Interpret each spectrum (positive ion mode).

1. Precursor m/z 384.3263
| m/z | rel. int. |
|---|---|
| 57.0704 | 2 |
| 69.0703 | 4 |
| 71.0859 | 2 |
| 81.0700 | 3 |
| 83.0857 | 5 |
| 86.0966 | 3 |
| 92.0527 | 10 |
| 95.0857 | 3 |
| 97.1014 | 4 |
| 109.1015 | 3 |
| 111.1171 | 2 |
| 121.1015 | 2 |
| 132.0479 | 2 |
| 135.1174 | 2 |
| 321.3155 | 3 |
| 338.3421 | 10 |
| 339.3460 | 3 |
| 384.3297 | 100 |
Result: Low-mass fragments fit 135.1174 C10H15+, 121.1015 C9H13+, 111.1171 C8H15+, 109.1015 C8H13+, 97.1014 C7H13+, 95.0857 C7H11+, 86.0966 C5H12N+, 83.0857 C6H11+, 81.0700 C6H9+, 71.0859 C5H11+, 69.0703 C5H9+, 57.0704 C4H9+. Commonly read as 86.0966 (leucine or isoleucine immonium), though other structures fit. Elutes at 5.9 min.

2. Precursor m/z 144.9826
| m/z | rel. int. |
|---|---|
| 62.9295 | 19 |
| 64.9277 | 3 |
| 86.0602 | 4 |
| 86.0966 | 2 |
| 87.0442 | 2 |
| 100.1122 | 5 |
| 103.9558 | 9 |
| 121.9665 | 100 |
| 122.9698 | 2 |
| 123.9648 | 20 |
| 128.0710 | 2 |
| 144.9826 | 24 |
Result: Reads as inorganic or metal-containing ion. Elutes at 5.9 min.

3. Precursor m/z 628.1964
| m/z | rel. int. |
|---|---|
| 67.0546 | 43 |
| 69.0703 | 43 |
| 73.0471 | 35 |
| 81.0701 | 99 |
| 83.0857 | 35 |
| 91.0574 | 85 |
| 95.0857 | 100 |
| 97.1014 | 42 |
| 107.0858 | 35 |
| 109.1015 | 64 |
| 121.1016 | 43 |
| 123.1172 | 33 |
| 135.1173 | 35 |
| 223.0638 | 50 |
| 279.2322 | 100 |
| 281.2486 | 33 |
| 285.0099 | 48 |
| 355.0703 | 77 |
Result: Reads as siloxane background ion. This scan alone may not settle the call. Elutes at 5.8 min.

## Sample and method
Species: Mus musculus
Instrument: Q Exactive
Material: feces
Project: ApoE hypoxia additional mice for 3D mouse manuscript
